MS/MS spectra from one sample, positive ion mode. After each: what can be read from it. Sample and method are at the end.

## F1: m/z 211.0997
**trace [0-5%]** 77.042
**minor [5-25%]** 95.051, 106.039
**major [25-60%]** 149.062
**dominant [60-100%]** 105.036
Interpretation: Tentative formulas, best first: C8H19O4S+, score 0.36. Small ions: 95.051 C6H7O+. Elutes at 5.0 min.

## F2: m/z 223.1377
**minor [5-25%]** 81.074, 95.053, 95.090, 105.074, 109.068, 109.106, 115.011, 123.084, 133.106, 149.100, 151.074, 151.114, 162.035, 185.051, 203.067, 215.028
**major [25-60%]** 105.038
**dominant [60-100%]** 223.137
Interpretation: Unassigned. Elutes at 3.4 min.

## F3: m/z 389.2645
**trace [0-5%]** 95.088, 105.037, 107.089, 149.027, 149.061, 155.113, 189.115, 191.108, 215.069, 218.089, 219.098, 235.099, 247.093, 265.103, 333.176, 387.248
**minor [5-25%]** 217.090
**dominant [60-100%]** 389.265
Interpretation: Ion formula probably C24H37O4+. A better scan would help confirm this. Elutes at 4.2 min.

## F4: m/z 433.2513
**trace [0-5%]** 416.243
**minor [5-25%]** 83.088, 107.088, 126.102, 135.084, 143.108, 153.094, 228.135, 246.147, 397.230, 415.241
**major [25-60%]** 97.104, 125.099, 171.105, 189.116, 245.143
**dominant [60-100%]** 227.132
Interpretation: Mass differences fit H2O to 415.241, 2 H2O to 397.230. Small ions: 107.088 C8H11+. Elutes at 4.9 min.

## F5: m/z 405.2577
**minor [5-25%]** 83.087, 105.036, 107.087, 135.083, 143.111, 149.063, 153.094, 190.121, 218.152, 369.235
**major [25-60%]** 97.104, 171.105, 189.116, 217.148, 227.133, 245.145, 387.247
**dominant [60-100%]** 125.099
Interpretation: Mass differences fit H2O to 387.247, 2 H2O to 369.235. Small ions: 107.087 C8H11+, 83.087 C6H11+. Elutes at 4.7 min.

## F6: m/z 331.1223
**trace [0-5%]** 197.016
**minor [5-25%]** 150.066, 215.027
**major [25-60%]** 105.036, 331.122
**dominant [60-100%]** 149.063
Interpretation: Ion formula probably C18H19O6+. A better scan would help confirm this. Some main peaks are unassigned, so the spectrum may be mixed. Elutes at 4.8 min.

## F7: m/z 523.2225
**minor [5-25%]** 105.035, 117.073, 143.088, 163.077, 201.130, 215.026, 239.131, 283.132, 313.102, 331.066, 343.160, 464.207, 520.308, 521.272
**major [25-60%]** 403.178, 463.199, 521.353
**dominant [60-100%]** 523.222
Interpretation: Mass differences fit C2H4O2 to 463.199, C6H12O6 to 343.160. Elutes at 5.0 min.

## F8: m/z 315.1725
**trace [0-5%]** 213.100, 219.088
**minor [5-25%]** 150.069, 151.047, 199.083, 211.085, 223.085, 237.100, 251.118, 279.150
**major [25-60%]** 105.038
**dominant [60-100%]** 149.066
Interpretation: Ion formula probably C18H23N2O3+. This ion alone may not settle the call. Some main peaks are unassigned, so the spectrum may be mixed. Elutes at 3.8 min.

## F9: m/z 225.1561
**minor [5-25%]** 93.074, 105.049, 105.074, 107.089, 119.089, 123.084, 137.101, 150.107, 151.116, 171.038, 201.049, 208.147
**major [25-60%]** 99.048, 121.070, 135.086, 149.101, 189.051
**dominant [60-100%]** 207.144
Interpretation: Mass differences fit H2O to 207.144. Elutes at 3.5 min.

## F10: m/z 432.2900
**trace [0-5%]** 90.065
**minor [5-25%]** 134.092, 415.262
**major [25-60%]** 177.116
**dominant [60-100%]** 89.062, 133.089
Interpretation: Ion formula probably C24H38N3O4+. A better scan would help confirm this. Estimated probability 0.64. Elutes at 3.0 min.
Fragment ions: 415.262: C24H35N2O4+ (loss of NH3)

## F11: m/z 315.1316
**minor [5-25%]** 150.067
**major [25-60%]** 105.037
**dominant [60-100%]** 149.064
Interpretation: Ion formula probably C17H19N2O4+. A better scan would help confirm this. Some main peaks are unassigned, so the spectrum may be mixed. Elutes at 4.5 min.

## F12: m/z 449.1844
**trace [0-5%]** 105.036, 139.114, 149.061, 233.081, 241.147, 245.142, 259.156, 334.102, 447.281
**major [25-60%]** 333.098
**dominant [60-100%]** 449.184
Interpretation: Ion formula probably C21H30NaO9+. A better scan would help confirm this. Estimated probability 0.81. Elutes at 5.1 min.
Fragment ions: 139.114: C9H15O+ | 149.061: C9H9O2+ | 259.156: C13H23O5+ (loss of C8H7NaO4) | 333.098: C15H18NaO7+ (loss of C6H12O2) | 449.184: precursor

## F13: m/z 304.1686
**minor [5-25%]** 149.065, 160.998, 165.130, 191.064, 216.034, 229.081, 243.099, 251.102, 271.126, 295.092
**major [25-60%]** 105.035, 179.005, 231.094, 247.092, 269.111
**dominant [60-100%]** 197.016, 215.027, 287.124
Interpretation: Not annotated. Elutes at 4.7 min.

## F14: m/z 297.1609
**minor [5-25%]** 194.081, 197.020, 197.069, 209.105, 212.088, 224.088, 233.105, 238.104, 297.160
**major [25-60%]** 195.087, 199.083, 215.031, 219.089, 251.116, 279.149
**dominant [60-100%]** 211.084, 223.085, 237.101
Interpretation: Likely formula C18H20N2O2 ([M+H]+, ion C18H21N2O2+). Some main peaks are unassigned, so the spectrum may be mixed. Elutes at 3.8 min.

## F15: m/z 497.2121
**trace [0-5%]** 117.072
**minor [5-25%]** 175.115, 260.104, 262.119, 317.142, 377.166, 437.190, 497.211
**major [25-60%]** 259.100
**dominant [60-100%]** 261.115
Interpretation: Tentative formulas, best first: C27H33N2O5S+, score 0.12. Mass differences fit C2H4O2 to 437.190. Elutes at 4.8 min.

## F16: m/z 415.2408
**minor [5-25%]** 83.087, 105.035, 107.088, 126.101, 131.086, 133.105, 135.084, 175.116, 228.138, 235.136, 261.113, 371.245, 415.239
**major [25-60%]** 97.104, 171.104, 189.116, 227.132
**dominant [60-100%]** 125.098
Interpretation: Small ions: 125.098 C8H13O+, 107.088 C8H11+, 83.087 C6H11+. Elutes at 4.9 min.

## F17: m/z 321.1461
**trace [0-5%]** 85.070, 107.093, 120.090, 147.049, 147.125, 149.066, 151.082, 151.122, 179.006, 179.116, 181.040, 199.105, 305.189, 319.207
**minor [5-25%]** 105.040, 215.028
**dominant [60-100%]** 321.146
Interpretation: Ion formula probably C16H26KO4+. This ion alone may not settle the call. Elutes at 4.1 min.

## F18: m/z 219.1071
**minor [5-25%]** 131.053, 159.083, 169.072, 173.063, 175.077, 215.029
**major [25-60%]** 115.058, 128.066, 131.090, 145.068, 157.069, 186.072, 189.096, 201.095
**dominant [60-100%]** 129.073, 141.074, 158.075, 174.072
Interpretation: Tentative formulas, best first: C10H19O3S+, score 0.49. Mass differences fit H2O to 201.095, CH2O to 189.096. Elutes at 3.1 min.

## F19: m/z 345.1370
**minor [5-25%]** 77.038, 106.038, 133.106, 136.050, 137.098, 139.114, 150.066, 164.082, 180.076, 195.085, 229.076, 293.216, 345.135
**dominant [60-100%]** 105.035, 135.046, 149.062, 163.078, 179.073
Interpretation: Tentative formulas, best first: C16H25O6S+, score 0.22. Small ions: 139.114 C9H15O+, 137.098 C9H13O+. Elutes at 5.0 min.

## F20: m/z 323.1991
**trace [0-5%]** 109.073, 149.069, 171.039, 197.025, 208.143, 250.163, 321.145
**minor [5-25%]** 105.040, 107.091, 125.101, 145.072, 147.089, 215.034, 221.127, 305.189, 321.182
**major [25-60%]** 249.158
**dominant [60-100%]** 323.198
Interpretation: Tentative formulas, best first: C17H27N2O4+, score 0.16. Mass differences fit H2O to 305.189. Elutes at 4.1 min.

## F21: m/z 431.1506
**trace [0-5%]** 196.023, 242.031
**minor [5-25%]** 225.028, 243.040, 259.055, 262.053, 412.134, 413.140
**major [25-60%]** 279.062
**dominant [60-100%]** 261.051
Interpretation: Unassigned. Elutes at 3.5 min.

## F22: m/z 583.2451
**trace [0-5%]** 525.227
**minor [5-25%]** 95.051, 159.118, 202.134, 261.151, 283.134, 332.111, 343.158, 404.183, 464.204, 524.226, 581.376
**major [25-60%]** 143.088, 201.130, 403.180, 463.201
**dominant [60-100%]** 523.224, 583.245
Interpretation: Tentative formulas, best first: C26H39N4O9S+, score 0.38. Mass differences fit C2H4O2 to 523.224, C6H12O6 to 403.180. Elutes at 5.0 min.

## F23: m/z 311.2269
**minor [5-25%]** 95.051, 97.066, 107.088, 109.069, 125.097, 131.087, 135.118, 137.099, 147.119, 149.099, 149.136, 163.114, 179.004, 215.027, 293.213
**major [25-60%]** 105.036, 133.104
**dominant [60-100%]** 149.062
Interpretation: Small ions: 135.118 C10H15+. Elutes at 4.9 min.

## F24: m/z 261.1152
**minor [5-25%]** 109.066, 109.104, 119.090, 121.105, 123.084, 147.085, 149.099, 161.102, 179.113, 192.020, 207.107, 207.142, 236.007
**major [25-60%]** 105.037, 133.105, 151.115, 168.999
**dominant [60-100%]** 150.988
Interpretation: Unknown. Elutes at 3.2 min.

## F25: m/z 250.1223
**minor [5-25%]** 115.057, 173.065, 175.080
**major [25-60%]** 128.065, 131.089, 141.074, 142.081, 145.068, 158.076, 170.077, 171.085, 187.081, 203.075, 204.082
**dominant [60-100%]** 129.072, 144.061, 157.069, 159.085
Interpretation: Tentative formulas, best first: C9H20N3O3S+, score 0.16. Mass differences fit C2H6O to 204.082. Elutes at 3.3 min.

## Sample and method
Species: Homo sapiens
Mass spectrometer: maXis
Preparation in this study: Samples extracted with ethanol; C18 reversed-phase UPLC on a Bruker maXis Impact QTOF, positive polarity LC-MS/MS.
Material: oral cavity swab
Clinical group: healthy late preterm infant
Method: C18 RP-UPLC maXis Impact positive mode
